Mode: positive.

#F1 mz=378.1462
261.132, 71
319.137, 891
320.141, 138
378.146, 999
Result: Tentative composition C14H26NaO10+. The selected precursor is its M+1 isotope peak. Confidence 0.89. Eluted at 142 s.

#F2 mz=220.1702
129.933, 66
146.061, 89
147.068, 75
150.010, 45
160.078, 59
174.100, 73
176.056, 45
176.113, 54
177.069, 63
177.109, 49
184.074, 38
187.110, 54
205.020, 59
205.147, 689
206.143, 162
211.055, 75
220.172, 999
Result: Ranked ion formulas (unconfirmed): C14H22NO+, score 0.10. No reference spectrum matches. Eluted at 146 s.

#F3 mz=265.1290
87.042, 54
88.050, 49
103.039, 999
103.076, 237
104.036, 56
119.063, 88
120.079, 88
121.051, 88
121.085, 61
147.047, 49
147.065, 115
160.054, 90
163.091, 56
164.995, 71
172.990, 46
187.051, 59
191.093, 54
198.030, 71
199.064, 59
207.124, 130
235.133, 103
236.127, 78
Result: Neutral losses: C6H10O5 to 103.076. Tentative composition C11H21O7+. Confidence 0.75. Eluted at 130 s.
Candidates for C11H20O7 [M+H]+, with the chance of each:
1,3,6,9,12,15-hexaoxacycloheptadecan-4-one, O=C1COCCOCCOCCOCCOCO1, p=23%
O=C1COCOCCOCCOCCOCCO1 (in silico), p=4%
not listed, p=73%

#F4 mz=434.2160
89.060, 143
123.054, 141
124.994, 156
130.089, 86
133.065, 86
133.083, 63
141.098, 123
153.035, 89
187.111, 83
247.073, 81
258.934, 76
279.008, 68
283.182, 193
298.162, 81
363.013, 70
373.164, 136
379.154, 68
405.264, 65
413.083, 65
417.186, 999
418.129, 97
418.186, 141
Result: Low-mass fragments fit 89.060 C4H9O2+. No formula scored well. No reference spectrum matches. Eluted at 133 s.

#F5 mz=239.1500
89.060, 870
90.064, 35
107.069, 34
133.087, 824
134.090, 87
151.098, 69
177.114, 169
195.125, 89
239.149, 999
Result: Likely pentaethylene glycol, OCCOCCOCCOCCOCCO (C10H22O6, [M+H]+). Class: Organooxygen compounds. Confidence 0.75. Eluted at 105 s.
Candidates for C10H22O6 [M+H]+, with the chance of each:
pentaethylene glycol, OCCOCCOCCOCCOCCO, p=75%
not listed, p=25%

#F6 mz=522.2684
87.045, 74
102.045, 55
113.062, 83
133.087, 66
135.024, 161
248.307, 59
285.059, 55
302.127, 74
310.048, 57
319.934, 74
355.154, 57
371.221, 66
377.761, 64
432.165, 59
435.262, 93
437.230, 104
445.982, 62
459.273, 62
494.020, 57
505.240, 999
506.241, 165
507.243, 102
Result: Low-mass fragments fit 87.045 C4H7O2+. No formula scored well. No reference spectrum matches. Eluted at 146 s.

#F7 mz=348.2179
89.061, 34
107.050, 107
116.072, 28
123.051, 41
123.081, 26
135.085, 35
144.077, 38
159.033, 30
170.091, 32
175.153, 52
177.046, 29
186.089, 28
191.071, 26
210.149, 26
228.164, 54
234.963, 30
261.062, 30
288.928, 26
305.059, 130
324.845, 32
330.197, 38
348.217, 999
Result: Low-mass fragments fit 144.077 C5H10N3O2+, 116.072 C5H10NO2+, 89.061 C4H9O2+. Often a marker: 89.061 (polyethylene glycol unit); isomers are possible. No formula scored well. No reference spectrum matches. Eluted at 110 s.

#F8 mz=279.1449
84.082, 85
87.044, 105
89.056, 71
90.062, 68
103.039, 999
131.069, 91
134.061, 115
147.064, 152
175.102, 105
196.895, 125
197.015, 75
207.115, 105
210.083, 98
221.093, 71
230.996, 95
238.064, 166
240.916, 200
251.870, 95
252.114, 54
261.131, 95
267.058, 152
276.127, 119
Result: Tentative composition C12H23O7+. A better scan would help confirm this. Eluted at 123 s.

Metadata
Sample origin: Homo sapiens
Acquired on: maXis impact HD
Study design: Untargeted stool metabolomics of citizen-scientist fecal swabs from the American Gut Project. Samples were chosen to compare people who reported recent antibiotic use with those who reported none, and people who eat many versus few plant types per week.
Material: stool (fecal swab)
Extract: 90% ethanol-water
Method: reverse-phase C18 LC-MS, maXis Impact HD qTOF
Study: American Gut Phase 1 - Metabolomics
